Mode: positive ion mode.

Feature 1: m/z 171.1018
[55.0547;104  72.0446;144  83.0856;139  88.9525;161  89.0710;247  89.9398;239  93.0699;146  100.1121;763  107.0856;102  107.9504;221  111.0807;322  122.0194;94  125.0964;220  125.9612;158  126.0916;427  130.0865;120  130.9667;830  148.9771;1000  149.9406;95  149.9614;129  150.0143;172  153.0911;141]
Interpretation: The ion is C9H15O3+. This scan alone may not settle the call. Much of the strong signal is not assigned to this ion. Eluted at 120 s.

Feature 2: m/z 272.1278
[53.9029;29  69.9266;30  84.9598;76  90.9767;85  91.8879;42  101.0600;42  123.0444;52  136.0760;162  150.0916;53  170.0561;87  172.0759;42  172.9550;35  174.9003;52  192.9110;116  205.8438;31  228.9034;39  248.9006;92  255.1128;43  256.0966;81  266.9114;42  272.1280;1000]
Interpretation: C16H18NO3+; most likely C16H17NO3 as [M+H]+. No structure assigned. Eluted at 120 s.

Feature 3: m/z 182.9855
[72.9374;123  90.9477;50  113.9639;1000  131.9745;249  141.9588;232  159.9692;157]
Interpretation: Reads as inorganic or metal-containing ion. Eluted at 121 s.

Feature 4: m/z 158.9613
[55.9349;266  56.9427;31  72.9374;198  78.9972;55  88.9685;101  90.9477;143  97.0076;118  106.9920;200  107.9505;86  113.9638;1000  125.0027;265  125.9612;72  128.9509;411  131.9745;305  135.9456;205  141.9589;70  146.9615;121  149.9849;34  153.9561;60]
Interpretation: Reads as inorganic or metal-containing ion. Eluted at 124 s.

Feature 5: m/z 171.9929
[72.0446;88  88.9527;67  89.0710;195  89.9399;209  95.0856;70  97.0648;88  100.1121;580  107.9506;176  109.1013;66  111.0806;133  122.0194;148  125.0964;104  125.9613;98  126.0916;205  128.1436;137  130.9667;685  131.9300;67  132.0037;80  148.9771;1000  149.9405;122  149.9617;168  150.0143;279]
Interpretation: Reads as inorganic or metal-containing ion. This scan alone may not settle the call. Eluted at 124 s.

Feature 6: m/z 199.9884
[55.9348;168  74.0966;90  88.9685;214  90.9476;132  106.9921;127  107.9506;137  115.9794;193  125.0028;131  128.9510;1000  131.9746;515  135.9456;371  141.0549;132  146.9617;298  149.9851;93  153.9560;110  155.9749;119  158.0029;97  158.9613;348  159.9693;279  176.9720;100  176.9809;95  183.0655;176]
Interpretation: Reads as inorganic or metal-containing ion. Eluted at 126 s.

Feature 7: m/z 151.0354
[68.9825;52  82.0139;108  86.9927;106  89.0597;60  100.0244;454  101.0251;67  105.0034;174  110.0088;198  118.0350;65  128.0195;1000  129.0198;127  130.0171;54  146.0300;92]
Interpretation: Likely magnesium adduct ion: MgC5H7N2O2+. Eluted at 126 s.

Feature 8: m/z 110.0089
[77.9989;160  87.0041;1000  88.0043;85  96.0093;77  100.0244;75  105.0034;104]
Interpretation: Likely magnesium adduct ion: MgC3H4NO2+. Eluted at 127 s.

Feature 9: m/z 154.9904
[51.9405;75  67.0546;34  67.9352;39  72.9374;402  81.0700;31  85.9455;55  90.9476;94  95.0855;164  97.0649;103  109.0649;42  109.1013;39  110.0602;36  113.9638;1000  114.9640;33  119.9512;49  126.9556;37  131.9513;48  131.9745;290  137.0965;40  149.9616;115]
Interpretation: Reads as inorganic or metal-containing ion. Eluted at 130 s.

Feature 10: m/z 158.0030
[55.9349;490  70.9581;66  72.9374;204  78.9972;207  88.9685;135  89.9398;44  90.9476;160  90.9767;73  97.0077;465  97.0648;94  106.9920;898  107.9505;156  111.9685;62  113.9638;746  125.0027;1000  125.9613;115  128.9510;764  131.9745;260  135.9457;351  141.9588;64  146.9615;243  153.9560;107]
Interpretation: Likely iron adduct ion: FeC5H10O2+. This scan alone may not settle the call. Eluted at 132 s.

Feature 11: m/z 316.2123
[62.0605;65[C2H8NO+]  81.0701;57[C6H9+]  84.0809;62[C5H10N+]  91.8891;87  102.0914;1000[C5H12NO+]  103.0947;96  115.0392;59[C5H7O3+]  123.1170;267[C9H15+ loss of C7H15NO5]  167.0928;58  181.0496;93  186.0765;65[C8H12NO4+ loss of C8H18O]  227.1025;56  231.9092;64  253.1182;95  256.0987;61  284.0916;707  285.0951;144  298.1072;102  299.1019;127  300.1223;107  301.1299;57  316.2121;463[precursor]]
Interpretation: C16H30NO5+; most likely C16H29NO5 as [M+H]+. No structure assigned. This scan alone may not settle the call. Eluted at 134 s.

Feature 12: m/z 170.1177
[55.0547;145[C4H7+ loss of C5H9NO2]  69.0702;189[C5H9+ loss of C4H7NO2]  72.0446;207[C3H6NO+ loss of C6H10O]  81.0700;146[C6H9+ loss of C3H7NO2]  83.0856;210[C6H11+ loss of C3H5NO2]  88.9527;253  89.0710;356  89.9399;263  93.0700;220[C7H9+ loss of C2H7NO2]  100.1121;975[C6H14N+ loss of C3H2O2]  107.0858;275[C8H11+ loss of CH5NO2]  107.9505;163  109.0650;367[C7H9O+ loss of C2H7NO]  111.0442;161[C6H7O2+ loss of C3H9N]  111.0806;703[C7H11O+ loss of C2H5NO]  123.0806;179[C8H11O+ loss of CH5NO]  125.0964;489[C8H13O+ loss of CH3NO]  130.9667;764  138.0916;217[C8H12NO+ loss of CH4O]  148.9772;1000  153.0911;195[C9H13O2+ loss of NH3]  170.1177;269[precursor]]
Interpretation: The ion is C9H16NO2+. Eluted at 134 s.

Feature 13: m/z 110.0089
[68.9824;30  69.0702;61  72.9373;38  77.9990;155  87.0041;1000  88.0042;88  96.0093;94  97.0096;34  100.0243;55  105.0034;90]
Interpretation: Likely magnesium adduct ion: MgC3H4NO2+. Eluted at 140 s.

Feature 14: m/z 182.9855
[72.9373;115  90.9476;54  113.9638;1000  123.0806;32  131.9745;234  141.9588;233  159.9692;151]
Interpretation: Reads as inorganic or metal-containing ion. Eluted at 142 s.

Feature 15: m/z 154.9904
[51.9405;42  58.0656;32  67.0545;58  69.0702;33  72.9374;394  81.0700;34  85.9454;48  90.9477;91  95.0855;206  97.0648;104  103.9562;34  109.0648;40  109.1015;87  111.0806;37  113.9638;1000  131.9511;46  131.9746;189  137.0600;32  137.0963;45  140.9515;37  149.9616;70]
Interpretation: Likely iron adduct ion: FeC4H7N2O+. Eluted at 143 s.

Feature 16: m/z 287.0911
[81.0337;42[C5H5O+]  90.9765;194  91.8876;31  123.0443;56[C7H7O2+ loss of C9H8O3]  131.0495;74[C9H7O+ loss of C7H8O4]  149.0598;521[C9H9O2+ loss of C7H6O3]  150.0634;34  152.0707;65  177.0548;1000[C10H9O3+ loss of C6H6O2]  178.0585;139  179.0338;99[C9H7O4+ loss of C7H8O]  192.1018;52  220.9346;58  270.0758;60  270.1129;52  271.0598;52[C15H11O5+ loss of CH4]  287.0899;129[precursor]]
Interpretation: C16H15O5+; most likely C16H14O5 as [M+H]+. No structure assigned. This scan alone may not settle the call. Eluted at 144 s.

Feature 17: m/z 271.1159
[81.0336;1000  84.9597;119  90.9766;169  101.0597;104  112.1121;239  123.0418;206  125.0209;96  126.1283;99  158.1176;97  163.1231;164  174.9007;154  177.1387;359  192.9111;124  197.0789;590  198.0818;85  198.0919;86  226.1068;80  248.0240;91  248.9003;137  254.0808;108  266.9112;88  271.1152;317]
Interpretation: Small ions: 163.1231 C10H15N2+, 112.1121 C7H14N+, 101.0597 C5H9O2+, 81.0336 C5H5O+. No formula scored well. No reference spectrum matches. Eluted at 145 s.

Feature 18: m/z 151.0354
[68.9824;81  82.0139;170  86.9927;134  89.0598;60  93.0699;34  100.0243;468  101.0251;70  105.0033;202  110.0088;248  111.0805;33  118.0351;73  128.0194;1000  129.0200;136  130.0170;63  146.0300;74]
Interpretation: Likely magnesium adduct ion: MgC5H7N2O2+. Eluted at 148 s.

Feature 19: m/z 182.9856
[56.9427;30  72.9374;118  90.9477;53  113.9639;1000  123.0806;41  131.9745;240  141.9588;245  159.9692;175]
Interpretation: Reads as inorganic or metal-containing ion. Eluted at 153 s.

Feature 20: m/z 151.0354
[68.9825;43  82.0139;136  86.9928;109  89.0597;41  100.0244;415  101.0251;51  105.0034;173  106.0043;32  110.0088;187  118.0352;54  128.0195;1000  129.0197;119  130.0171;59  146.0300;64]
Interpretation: Likely magnesium adduct ion: MgC5H7N2O2+. Eluted at 158 s.

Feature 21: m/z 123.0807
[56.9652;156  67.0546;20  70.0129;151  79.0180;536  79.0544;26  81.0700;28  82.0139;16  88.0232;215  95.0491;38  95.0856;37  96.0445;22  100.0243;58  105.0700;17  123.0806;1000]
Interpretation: C8H11O+; most likely C8H10O as [M+H]+. No structure assigned. Eluted at 159 s.

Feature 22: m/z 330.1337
[70.0654;35  84.0809;39  86.0965;49[C5H12N+]  102.0550;31  102.0914;385[C5H12NO+]  122.8787;30  123.1170;87[C9H15+]  137.0603;56[C8H9O2+ loss of C10H11NO3]  139.0392;41[C7H7O3+ loss of C11H13NO2]  197.7935;30  256.0727;52  268.7901;31  269.0808;99[C16H13O4+ loss of C2H7NO]  283.1239;32  284.0916;1000[C16H14NO4+ loss of C2H6O]  285.0956;193  293.3029;34  305.3017;35  313.1198;49  315.0857;53  330.1333;427[precursor]]
Interpretation: C18H20NO5+; most likely C18H19NO5 as [M+H]+. No structure assigned. Eluted at 159 s.

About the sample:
Species: Homo sapiens
MS platform: Q Exactive
Method: positive mode, Q Exactive
Clinical group: schizophrenia
Material: stool
Study: Schizophrenia and aging study
MassIVE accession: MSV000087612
